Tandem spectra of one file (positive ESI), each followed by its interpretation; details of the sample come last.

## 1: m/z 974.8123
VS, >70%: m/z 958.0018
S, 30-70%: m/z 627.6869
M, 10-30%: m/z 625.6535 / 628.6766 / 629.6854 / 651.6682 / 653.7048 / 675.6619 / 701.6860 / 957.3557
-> Best ion formula, uncertain: C63H108NO6+. Retention time: 4194 s.

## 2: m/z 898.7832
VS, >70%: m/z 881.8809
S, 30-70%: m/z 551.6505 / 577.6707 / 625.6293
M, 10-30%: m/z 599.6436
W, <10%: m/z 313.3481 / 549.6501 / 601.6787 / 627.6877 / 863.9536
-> Best ion formula, uncertain: C57H104NO6+. Retention time: 4199 s.

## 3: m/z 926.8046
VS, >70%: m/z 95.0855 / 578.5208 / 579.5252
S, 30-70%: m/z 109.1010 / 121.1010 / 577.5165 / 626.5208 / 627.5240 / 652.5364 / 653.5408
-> Best ion formula, uncertain: C59H106NO6+. What was isolated is the M+2 isotope of that ion. Estimated probability 0.76. Retention time: 4201 s.

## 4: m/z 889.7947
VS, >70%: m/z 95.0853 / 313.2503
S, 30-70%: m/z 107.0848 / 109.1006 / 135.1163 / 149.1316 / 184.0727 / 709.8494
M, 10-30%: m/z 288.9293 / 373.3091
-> Low-mass fragments fit 149.1316 C11H17+, 135.1163 C10H15+, 109.1006 C8H13+, 107.0848 C8H11+, 95.0853 C7H11+. Retention time: 4211 s.

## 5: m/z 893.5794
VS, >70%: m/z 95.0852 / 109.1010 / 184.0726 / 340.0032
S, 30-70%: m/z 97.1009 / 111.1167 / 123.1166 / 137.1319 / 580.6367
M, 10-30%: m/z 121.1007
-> Low-mass fragments fit 137.1319 C10H17+, 123.1166 C9H15+, 121.1007 C9H13+, 111.1167 C8H15+, 109.1010 C8H13+, 97.1009 C7H13+, 95.0852 C7H11+. Retention time: 4219 s.

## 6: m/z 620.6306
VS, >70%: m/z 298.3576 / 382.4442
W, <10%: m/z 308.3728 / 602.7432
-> Ion formula C41H82NO2+; adduct and structure open. This scan alone may not settle the call. Retention time: 4223 s.

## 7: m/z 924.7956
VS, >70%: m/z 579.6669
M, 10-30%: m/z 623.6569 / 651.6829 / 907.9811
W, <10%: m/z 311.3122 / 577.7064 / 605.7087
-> Best ion formula, uncertain: C59H106NO6+. This scan alone may not settle the call. Retention time: 4232 s.

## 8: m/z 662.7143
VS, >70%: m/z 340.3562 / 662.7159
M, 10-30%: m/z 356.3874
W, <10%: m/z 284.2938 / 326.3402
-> Best ion formula, uncertain: C45H92NO+. Estimated probability 0.67. Retention time: 4233 s.
Possible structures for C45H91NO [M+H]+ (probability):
17% CCCCCCCCCCCCCCCCCCCCCCCNC(=O)CCCCCCCCCCCCCCCCCCCCC (in silico)
83% other
Assigned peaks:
662.7159 precursor
356.3874 C23H50NO+
340.3562 C22H46NO+
326.3402 C21H44NO+
284.2938 C18H38NO+

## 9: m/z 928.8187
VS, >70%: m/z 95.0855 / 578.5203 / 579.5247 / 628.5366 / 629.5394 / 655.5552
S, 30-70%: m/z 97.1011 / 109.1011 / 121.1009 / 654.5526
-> Best ion formula, uncertain: C59H108NO6+. What was isolated is the M+2 isotope of that ion. Estimated probability 0.72. Retention time: 4239 s.

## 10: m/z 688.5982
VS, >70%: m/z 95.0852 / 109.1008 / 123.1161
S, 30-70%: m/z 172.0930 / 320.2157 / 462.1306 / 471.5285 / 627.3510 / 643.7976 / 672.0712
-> Best ion formula, uncertain: C47H78NO2+. This scan alone may not settle the call. Retention time: 4245 s.

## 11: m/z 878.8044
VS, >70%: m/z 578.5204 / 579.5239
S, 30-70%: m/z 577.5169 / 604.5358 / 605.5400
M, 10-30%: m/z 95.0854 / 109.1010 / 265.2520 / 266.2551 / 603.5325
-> Low-mass fragments fit 109.1010 C8H13+, 95.0854 C7H11+. Retention time: 4249 s.

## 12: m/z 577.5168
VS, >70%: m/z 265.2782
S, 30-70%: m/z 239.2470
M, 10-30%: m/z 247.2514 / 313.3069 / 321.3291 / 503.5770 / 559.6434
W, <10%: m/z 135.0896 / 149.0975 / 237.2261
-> Ion formula C37H69O4+; adduct and structure open. This scan alone may not settle the call. Retention time: 4252 s.

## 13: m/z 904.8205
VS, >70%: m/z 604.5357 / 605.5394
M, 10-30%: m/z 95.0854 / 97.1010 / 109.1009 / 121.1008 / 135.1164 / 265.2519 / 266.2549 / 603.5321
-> Best ion formula, uncertain: C57H108NO6+. What was isolated is the M+2 isotope of that ion. Estimated probability 0.81. Retention time: 4254 s.

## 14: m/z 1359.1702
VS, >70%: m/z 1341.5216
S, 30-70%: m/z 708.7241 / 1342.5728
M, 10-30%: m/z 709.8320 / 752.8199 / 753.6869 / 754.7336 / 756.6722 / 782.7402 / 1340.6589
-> Best ion formula, uncertain: C94H152NO4+. This ion alone may not settle the call. Retention time: 4259 s.

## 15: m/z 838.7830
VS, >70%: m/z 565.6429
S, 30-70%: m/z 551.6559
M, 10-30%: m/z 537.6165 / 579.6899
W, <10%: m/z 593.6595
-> Best ion formula, uncertain: C52H104NO6+. This scan alone may not settle the call. Retention time: 4270 s.

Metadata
Species: Homo sapiens
Acquired on: LTQ Orbitrap Velos
Method: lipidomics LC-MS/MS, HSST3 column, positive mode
Time: 48 h
Material: primary lung fibroblasts
Treatment: icMERS-CoV infection
Study: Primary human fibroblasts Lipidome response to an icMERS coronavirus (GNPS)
